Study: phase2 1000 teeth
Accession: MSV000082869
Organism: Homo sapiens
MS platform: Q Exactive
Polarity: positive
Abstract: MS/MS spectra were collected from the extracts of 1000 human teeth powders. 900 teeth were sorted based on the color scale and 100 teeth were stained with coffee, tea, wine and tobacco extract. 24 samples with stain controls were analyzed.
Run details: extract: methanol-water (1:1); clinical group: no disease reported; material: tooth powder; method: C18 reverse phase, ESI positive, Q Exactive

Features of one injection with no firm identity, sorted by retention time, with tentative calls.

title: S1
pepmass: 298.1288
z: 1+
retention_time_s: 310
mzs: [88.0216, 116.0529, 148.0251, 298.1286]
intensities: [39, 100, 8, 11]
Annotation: Best ion formula, uncertain: C15H24NOS2+.
Peak formulas, by exact mass: 298.1286 C15H24NOS2+ (precursor); 148.0251 C5H10NS2+; 116.0529 C5H10NS+; 88.0216 C3H6NS+

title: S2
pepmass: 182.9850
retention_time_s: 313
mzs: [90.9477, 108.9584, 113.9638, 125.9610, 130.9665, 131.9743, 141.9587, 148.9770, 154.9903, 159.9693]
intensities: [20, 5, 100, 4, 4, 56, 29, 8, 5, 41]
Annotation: Likely inorganic or metal-containing ion.

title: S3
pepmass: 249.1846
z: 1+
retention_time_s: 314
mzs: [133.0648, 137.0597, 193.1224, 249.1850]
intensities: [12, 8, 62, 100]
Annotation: [M+H]+ of C16H24O2; best candidate, uncertain: 3',5'-Bis(tert-butyl)-4'-hydroxyacetophenone, CC(=O)c1cc(C(C)(C)C)c(O)c(C(C)(C)C)c1.
Peak formulas, by exact mass: 249.1850 C16H25O2+ (precursor); 193.1224 C12H17O2+; 137.0597 C8H9O2+; 133.0648 C9H9O+
Chance of each structure for C16H24O2 [M+H]+: 3',5'-Bis(tert-butyl)-4'-hydroxyacetophenone, CC(=O)c1cc(C(C)(C)C)c(O)c(C(C)(C)C)c1 (0.59); 2,5-bis(3-methylbutyl)cyclohexa-2,5-diene-1,4-dione, CC(C)CCC1=CC(=O)C(CCC(C)C)=CC1=O (0.05); 1-(3,5-dibutyl-4-hydroxyphenyl)ethanone, CCCCc1cc(C(C)=O)cc(CCCC)c1O (0.03); something else (0.33)

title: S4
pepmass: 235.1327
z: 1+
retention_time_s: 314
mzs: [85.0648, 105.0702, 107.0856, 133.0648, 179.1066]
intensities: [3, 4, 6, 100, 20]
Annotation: C14H19O3+; most likely C14H18O3 as [M+H]+. No structure assigned.
Peak formulas, by exact mass: 179.1066 C11H15O2+; 133.0648 C9H9O+; 107.0856 C8H11+

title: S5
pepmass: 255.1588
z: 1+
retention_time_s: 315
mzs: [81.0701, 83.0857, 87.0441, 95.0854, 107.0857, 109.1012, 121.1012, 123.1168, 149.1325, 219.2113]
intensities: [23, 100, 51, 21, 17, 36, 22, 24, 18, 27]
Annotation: C14H23O4+; most likely C14H22O4 as [M+H]+. No structure assigned.
Peak formulas, by exact mass: 149.1325 C11H17+; 123.1168 C9H15+; 121.1012 C9H13+; 109.1012 C8H13+; 107.0857 C8H11+; 95.0854 C7H11+; 87.0441 C4H7O2+; 83.0857 C6H11+; 81.0701 C6H9+
Chance of each structure for C14H22O4 [M+H]+: 6-(2-methylprop-2-enoyloxy)hexyl 2-methylprop-2-enoate, C=C(C)C(=O)OCCCCCCOC(=O)C(=C)C (0.47); 6-but-2-enoyloxyhexyl but-2-enoate, CC=CC(=O)OCCCCCCOC(=O)C=CC (0.13); C=C(C)C(=O)OCCC(C)CCOC(=O)C(=C)C (0.04); something else (0.36)

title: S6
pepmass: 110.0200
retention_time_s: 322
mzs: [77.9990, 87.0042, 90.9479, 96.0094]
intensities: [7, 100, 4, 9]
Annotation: Likely magnesium adduct ion: MgC2H4N3O+.

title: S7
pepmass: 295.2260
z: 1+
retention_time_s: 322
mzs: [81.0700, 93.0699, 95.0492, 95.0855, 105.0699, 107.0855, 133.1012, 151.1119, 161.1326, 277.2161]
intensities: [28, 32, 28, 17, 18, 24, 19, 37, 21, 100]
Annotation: A weak lead: FA 18:3;O, C18H30O3, [M+H]+.
Peak formulas, by exact mass: 277.2161 C18H29O2+; 161.1326 C12H17+; 151.1119 C10H15O+; 133.1012 C10H13+; 107.0855 C8H11+; 105.0699 C8H9+; 95.0855 C7H11+; 95.0492 C6H7O+; 93.0699 C7H9+; 81.0700 C6H9+

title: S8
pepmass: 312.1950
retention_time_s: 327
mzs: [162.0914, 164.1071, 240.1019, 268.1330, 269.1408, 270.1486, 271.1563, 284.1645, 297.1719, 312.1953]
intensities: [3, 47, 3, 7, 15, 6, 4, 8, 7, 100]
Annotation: Tentatively CC1=CC(=O)C(C(C)C)=CC1=Nc1cc(C(C)C)c(O)cc1C or a related isomer (C20H25NO2, [M+H]+).
Peak formulas, by exact mass: 312.1953 C20H26NO2+ (precursor); 297.1719 C19H23NO2+•; 284.1645 C18H22NO2+; 270.1486 C17H20NO2+; 269.1408 C17H19NO2+•; 268.1330 C17H18NO2+; 240.1019 C15H14NO2+; 164.1071 C10H14NO+; 162.0914 C10H12NO+
Chance of each structure for C20H25NO2 [M+H]+: CC1=CC(=O)C(C(C)C)=CC1=Nc1cc(C(C)C)c(O)cc1C (0.41); something else (0.59)

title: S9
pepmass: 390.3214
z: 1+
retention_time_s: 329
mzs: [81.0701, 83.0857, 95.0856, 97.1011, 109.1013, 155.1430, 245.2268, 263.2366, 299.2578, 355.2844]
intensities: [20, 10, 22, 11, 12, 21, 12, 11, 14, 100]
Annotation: Probably MG 18:1;O, C21H40O5, as [M+NH4]+.
Peak formulas, by exact mass: 355.2844 C21H39O4+; 299.2578 C18H35O3+; 263.2366 C18H31O+; 245.2268 C18H29+; 155.1430 C10H19O+; 109.1013 C8H13+; 97.1011 C7H13+; 95.0856 C7H11+; 83.0857 C6H11+; 81.0701 C6H9+

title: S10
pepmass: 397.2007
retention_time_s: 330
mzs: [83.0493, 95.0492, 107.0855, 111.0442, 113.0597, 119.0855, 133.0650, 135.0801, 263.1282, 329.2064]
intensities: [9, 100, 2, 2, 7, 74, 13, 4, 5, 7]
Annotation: C24H29O5+; most likely C24H28O5 as [M+H]+. No structure assigned.
Peak formulas, by exact mass: 263.1282 C15H19O4+; 135.0801 C9H11O+; 133.0650 C9H9O+; 119.0855 C9H11+; 113.0597 C6H9O2+; 95.0492 C6H7O+; 83.0493 C5H7O+

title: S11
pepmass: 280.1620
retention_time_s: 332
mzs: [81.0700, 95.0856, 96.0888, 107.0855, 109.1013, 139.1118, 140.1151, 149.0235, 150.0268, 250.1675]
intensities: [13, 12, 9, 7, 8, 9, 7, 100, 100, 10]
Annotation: C16H23O4+; most likely C16H22O4 as [M+H]+. No structure assigned. Class: Benzene and substituted derivatives. The selected precursor is its M+1 isotope peak.

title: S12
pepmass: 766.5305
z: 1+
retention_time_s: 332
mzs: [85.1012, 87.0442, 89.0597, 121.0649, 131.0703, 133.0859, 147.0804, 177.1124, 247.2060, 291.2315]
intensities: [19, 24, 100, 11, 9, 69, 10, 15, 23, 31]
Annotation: Tentatively CCCCCCCCCc1ccc(OCCOCCOCCOCCOCCOCCOCCOCCOCCOCCOCCOCCO)cc1 or a related isomer (C39H72O13, [M+NH4]+).
Peak formulas, by exact mass: 291.2315 C19H31O2+; 247.2060 C17H27O+; 177.1124 C8H17O4+; 147.0804 C10H11O+; 133.0859 C6H13O3+; 131.0703 C6H11O3+; 121.0649 C8H9O+; 89.0597 C4H9O2+; 87.0442 C4H7O2+; 85.1012 C6H13+
Chance of each structure for C39H72O13 [M+NH4]+: CCCCCCCCCc1ccc(OCCOCCOCCOCCOCCOCCOCCOCCOCCOCCOCCOCCO)cc1 (0.33); CCCCCCC(C)(C)c1ccc(OCCOCCOCCOCCOCCOCCOCCOCCOCCOCCOCCOCCO)cc1 (0.04); something else (0.63)

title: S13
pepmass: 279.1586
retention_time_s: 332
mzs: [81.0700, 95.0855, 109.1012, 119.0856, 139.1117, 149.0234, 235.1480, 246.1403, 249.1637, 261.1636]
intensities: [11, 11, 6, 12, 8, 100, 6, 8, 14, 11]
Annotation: C16H23O4+; most likely C16H22O4 as [M+H]+. No structure assigned. Class: Benzene and substituted derivatives.
Peak formulas, by exact mass: 149.0234 C8H5O3+; 139.1117 C9H15O+; 119.0856 C9H11+; 109.1012 C8H13+; 95.0855 C7H11+; 81.0700 C6H9+
Chance of each structure for C16H22O4 [M+H]+: Dibutyl phthalate, CCCCOC(=O)c1ccccc1C(=O)OCCCC (0.30); Diisobutyl phthalate, CC(C)COC(=O)c1ccccc1C(=O)OCC(C)C (0.06); Dibutyl terephthalate, CCCCOC(=O)c1ccc(C(=O)OCCCC)cc1 (0.05); di-sec-butyl phthalate, CCC(C)OC(=O)c1ccccc1C(=O)OC(C)CC (0.04); something else (0.55)

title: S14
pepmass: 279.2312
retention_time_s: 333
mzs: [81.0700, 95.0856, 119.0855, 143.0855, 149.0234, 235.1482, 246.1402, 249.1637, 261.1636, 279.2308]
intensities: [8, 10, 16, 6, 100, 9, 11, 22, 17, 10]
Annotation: Ion formula C18H31O2+; adduct and structure open. Some main peaks are unassigned, so the spectrum may be mixed.

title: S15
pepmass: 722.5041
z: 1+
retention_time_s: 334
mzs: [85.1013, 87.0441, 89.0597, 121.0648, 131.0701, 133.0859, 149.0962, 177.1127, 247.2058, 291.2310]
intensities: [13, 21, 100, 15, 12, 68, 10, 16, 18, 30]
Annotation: Tentatively CCCCCCCCCc1ccc(OCCOCCOCCOCCOCCOCCOCCOCCOCCOCCOCCO)cc1 or a related isomer (C37H68O12, [M+NH4]+). Class: Phenol ethers.
Peak formulas, by exact mass: 291.2310 C19H31O2+; 247.2058 C17H27O+; 177.1127 C8H17O4+; 149.0962 C10H13O+; 133.0859 C6H13O3+; 131.0701 C6H11O3+; 121.0648 C8H9O+; 89.0597 C4H9O2+; 87.0441 C4H7O2+; 85.1013 C6H13+
Chance of each structure for C37H68O12 [M+NH4]+: CCCCCCCCCc1ccc(OCCOCCOCCOCCOCCOCCOCCOCCOCCOCCOCCO)cc1 (0.37); CCCCCCC(C)(C)c1ccc(OCCOCCOCCOCCOCCOCCOCCOCCOCCOCCOCCO)cc1 (0.11); CCC(C)CCC(CC)c1ccc(OCCOCCOCCOCCOCCOCCOCCOCCOCCOCCOCCO)cc1 (0.06); something else (0.46)

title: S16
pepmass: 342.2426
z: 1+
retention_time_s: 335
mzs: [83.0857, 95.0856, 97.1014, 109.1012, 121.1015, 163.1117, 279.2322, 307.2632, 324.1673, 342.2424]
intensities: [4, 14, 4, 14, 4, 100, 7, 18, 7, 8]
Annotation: Best ion formula, uncertain: C22H32NO2+.
Peak formulas, by exact mass: 342.2424 C22H32NO2+ (precursor); 163.1117 C11H15O+; 121.1015 C9H13+; 109.1012 C8H13+; 95.0856 C7H11+; 83.0857 C6H11+

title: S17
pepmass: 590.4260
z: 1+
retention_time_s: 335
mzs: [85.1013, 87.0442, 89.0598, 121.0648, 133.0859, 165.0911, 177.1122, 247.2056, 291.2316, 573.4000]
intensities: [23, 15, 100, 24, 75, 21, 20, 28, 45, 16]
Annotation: Tentatively CCCCCCCCCc1ccc(OCCOCCOCCOCCOCCOCCOCCOCCO)cc1 or a related isomer (C31H56O9, [M+NH4]+). Class: Phenol ethers.
Peak formulas, by exact mass: 573.4000 C31H57O9+; 291.2316 C19H31O2+; 247.2056 C17H27O+; 165.0911 C10H13O2+; 121.0648 C8H9O+; 87.0442 C4H7O2+; 85.1013 C6H13+
Chance of each structure for C31H56O9 [M+NH4]+: CCCCCCCCCc1ccc(OCCOCCOCCOCCOCCOCCOCCOCCO)cc1 (0.30); CCCCCCC(C)(C)c1ccc(OCCOCCOCCOCCOCCOCCOCCOCCO)cc1 (0.20); something else (0.50)

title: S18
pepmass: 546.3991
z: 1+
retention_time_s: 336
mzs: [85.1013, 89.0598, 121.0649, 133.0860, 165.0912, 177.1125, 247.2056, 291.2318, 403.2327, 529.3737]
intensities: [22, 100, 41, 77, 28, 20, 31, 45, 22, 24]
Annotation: Tentatively CCCCCCCCCc1ccc(OCCOCCOCCOCCOCCOCCOCCO)cc1 or a related isomer (C29H52O8, [M+NH4]+). Class: Benzene and substituted derivatives.
Peak formulas, by exact mass: 529.3737 C29H53O8+; 403.2327 C20H35O8+; 291.2318 C19H31O2+; 247.2056 C17H27O+; 165.0912 C10H13O2+; 121.0649 C8H9O+; 85.1013 C6H13+
Chance of each structure for C29H52O8 [M+NH4]+: CCCCCCCCCc1ccc(OCCOCCOCCOCCOCCOCCOCCO)cc1 (0.22); CCCCCCC(C)(C)c1ccc(OCCOCCOCCOCCOCCOCCOCCO)cc1 (0.18); something else (0.60)

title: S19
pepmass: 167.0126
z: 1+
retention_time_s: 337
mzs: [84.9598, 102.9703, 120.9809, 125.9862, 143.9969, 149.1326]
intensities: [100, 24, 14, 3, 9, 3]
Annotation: Likely inorganic or metal-containing ion.

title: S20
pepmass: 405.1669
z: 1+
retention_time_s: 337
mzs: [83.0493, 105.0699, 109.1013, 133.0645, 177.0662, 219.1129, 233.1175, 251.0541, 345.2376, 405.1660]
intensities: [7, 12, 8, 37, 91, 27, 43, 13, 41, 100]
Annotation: Best ion formula, uncertain: C23H26NaO5+. This scan alone may not settle the call.

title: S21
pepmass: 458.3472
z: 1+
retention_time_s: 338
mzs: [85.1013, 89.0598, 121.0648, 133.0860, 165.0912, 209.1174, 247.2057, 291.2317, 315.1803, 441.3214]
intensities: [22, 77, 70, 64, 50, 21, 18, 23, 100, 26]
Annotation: Tentatively CCCCCCCCCc1ccc(OCCOCCOCCOCCOCCO)cc1 or a related isomer (C25H44O6, [M+NH4]+). Class: Benzene and substituted derivatives.
Peak formulas, by exact mass: 441.3214 C25H45O6+; 315.1803 C16H27O6+; 247.2057 C17H27O+; 209.1174 C12H17O3+; 165.0912 C10H13O2+; 121.0648 C8H9O+; 85.1013 C6H13+
Chance of each structure for C25H44O6 [M+NH4]+: CCCCCCC(C)(C)c1ccc(OCCOCCOCCOCCOCCO)cc1 (0.28); CCCCCCCCCc1ccc(OCCOCCOCCOCCOCCO)cc1 (0.14); something else (0.58)

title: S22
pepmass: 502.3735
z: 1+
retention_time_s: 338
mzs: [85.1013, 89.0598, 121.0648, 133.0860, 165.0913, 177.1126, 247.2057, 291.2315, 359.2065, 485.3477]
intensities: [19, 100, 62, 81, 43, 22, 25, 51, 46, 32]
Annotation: Tentatively CCCCCCCCCc1ccc(OCCOCCOCCOCCOCCOCCO)cc1 or a related isomer (C27H48O7, [M+NH4]+). Class: Benzene and substituted derivatives.
Peak formulas, by exact mass: 485.3477 C27H49O7+; 359.2065 C18H31O7+; 247.2057 C17H27O+; 165.0913 C10H13O2+; 121.0648 C8H9O+; 85.1013 C6H13+
Chance of each structure for C27H48O7 [M+NH4]+: CCCCCCC(C)(C)c1ccc(OCCOCCOCCOCCOCCOCCO)cc1 (0.21); CCCCCCCCCc1ccc(OCCOCCOCCOCCOCCOCCO)cc1 (0.14); something else (0.65)

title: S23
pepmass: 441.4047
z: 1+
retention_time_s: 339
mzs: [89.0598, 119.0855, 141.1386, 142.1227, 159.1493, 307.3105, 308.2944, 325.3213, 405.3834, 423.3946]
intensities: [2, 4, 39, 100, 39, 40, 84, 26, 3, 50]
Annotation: Tentatively N-[2-(hexanoylamino)ethyl]-12-hydroxyoctadecanamide, CCCCCCC(O)CCCCCCCCCCC(=O)NCCNC(=O)CCCCC or a related isomer (C26H52N2O3, [M+H]+). Class: Fatty Acyls.
Peak formulas, by exact mass: 423.3946 C26H51N2O2+; 325.3213 C20H41N2O+; 308.2944 C20H38NO+; 307.3105 C20H39N2+; 159.1493 C8H19N2O+; 142.1227 C8H16NO+; 141.1386 C8H17N2+; 119.0855 C9H11+
Chance of each structure for C26H52N2O3 [M+H]+: N-[2-(hexanoylamino)ethyl]-12-hydroxyoctadecanamide, CCCCCCC(O)CCCCCCCCCCC(=O)NCCNC(=O)CCCCC (0.63); something else (0.37)

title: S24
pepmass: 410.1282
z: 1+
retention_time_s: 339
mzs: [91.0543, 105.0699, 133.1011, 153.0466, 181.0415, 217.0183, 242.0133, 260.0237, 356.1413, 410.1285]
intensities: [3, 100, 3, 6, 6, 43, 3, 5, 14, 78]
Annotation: C21H26Cl2NO3+; most likely C21H25Cl2NO3 as [M+H]+. No structure assigned.
Peak formulas, by exact mass: 410.1285 C21H26Cl2NO3+ (precursor); 356.1413 C21H23ClNO2+; 260.0237 C11H12Cl2NO2+; 217.0183 C10H11Cl2O+; 181.0415 C10H10ClO+; 153.0466 C9H10Cl+; 105.0699 C8H9+

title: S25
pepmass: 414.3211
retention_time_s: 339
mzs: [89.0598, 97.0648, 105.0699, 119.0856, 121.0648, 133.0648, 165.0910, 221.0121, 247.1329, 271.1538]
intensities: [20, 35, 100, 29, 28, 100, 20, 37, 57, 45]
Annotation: C23H44NO5+; most likely C23H40O5 as [M+NH4]+. No structure assigned.
Peak formulas, by exact mass: 271.1538 C14H23O5+; 165.0910 C10H13O2+; 133.0648 C9H9O+; 121.0648 C8H9O+; 119.0856 C9H11+; 105.0699 C8H9+; 97.0648 C6H9O+
Chance of each structure for C23H40O5 [M+NH4]+: nonoxynol 4, CCCCCCCCCc1ccc(OCCOCCOCCOCCO)cc1 (0.28); CCCCCCC(C)(C)c1ccc(OCCOCCOCCOCCO)cc1 (0.24); something else (0.48)

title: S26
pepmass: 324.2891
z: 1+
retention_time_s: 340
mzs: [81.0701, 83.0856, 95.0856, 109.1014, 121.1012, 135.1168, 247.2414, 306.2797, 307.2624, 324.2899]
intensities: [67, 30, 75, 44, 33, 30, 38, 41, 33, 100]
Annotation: C20H38NO2+; most likely C20H37NO2 as [M+H]+. No structure assigned.
Peak formulas, by exact mass: 324.2899 C20H38NO2+ (precursor); 307.2624 C20H35O2+; 306.2797 C20H36NO+; 247.2414 C18H31+; 135.1168 C10H15+; 121.1012 C9H13+; 109.1014 C8H13+; 95.0856 C7H11+; 83.0856 C6H11+; 81.0701 C6H9+

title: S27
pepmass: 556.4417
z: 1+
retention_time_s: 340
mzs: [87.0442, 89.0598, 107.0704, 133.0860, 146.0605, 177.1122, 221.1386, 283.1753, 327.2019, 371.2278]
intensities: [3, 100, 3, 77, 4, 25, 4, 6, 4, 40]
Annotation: [M+NH4]+ of C28H58O9; probably Octaethylene glycol monododecyl ether, CCCCCCCCCCCCOCCOCCOCCOCCOCCOCCOCCOCCO or a near isomer. Class: Organooxygen compounds.
Peak formulas, by exact mass: 371.2278 C16H35O9+; 327.2019 C14H31O8+; 283.1753 C12H27O7+; 177.1122 C8H17O4+; 133.0860 C6H13O3+; 89.0598 C4H9O2+
Chance of each structure for C28H58O9 [M+NH4]+: Octaethylene glycol monododecyl ether, CCCCCCCCCCCCOCCOCCOCCOCCOCCOCCOCCOCCO (0.75); something else (0.25)

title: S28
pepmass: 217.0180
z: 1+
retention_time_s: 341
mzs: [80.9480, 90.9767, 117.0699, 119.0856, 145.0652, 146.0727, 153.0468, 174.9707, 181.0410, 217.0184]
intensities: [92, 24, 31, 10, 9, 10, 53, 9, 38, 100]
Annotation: Best ion formula, uncertain: C10H11Cl2O+.
Peak formulas, by exact mass: 217.0184 C10H11Cl2O+ (precursor); 181.0410 C10H10ClO+; 174.9707 C7H5Cl2O+; 153.0468 C9H10Cl+; 119.0856 C9H11+; 117.0699 C9H9+

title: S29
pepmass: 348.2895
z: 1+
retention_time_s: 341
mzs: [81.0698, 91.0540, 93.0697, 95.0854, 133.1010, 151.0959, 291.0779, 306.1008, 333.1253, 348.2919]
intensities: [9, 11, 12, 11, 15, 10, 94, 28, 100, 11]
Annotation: Ion formula C22H38NO2+; adduct and structure open. This scan alone may not settle the call. Some main peaks are unassigned, so the spectrum may be mixed.

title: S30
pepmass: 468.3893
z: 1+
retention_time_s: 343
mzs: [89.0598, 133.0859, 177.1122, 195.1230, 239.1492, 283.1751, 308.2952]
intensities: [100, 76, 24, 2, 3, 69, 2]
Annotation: C24H54NO7+; most likely C24H50O7 as [M+NH4]+. No structure assigned. Class: Organooxygen compounds.
Peak formulas, by exact mass: 283.1751 C12H27O7+
Chance of each structure for C24H50O7 [M+NH4]+: Hexaethylene glycol monododecyl ether, CCCCCCCCCCCCOCCOCCOCCOCCOCCOCCO (0.38); CCCCCCCCCCC(C)OCCOCCOCCOCCOCCOCCO (in silico) (0.05); something else (0.57)

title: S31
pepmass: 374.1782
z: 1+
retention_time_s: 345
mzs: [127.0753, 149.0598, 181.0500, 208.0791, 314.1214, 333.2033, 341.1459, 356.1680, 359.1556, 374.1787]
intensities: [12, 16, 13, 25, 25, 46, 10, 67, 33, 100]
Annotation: Ion formula C21H28NO3S+; adduct and structure open. This scan alone may not settle the call.
Peak formulas, by exact mass: 374.1787 C21H28NO3S+ (precursor); 359.1556 C20H25NO3S+•; 356.1680 C21H26NO2S+; 341.1459 C20H23NO2S+•; 314.1214 C18H20NO2S+; 208.0791 C11H14NOS+; 149.0598 C9H9O2+; 127.0753 C7H11O2+

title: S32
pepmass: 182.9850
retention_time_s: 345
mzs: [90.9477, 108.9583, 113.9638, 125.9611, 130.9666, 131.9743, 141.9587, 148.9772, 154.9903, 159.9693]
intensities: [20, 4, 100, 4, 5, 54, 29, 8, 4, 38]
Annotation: Likely inorganic or metal-containing ion.

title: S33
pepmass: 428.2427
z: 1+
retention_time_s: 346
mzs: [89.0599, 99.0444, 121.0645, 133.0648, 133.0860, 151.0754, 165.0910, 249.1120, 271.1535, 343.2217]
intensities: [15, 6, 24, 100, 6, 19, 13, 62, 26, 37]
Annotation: Best ion formula, uncertain: C25H34NO5+.
Peak formulas, by exact mass: 271.1535 C14H23O5+; 249.1120 C14H17O4+; 165.0910 C10H13O2+; 151.0754 C9H11O2+; 133.0648 C9H9O+; 121.0645 C8H9O+; 99.0444 C5H7O2+

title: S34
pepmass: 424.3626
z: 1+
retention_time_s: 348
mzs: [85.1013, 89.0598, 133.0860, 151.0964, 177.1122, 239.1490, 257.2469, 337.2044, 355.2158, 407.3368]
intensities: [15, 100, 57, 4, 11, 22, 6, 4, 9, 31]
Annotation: [M+NH4]+ of C22H46O6; probably Laureth-5, CCCCCCCCCCCCOCCOCCOCCOCCOCCO or a near isomer. Class: Organooxygen compounds.
Peak formulas, by exact mass: 407.3368 C22H47O6+; 239.1490 C10H23O6+; 85.1013 C6H13+
Chance of each structure for C22H46O6 [M+NH4]+: Laureth-5, CCCCCCCCCCCCOCCOCCOCCOCCOCCO (0.82); something else (0.18)
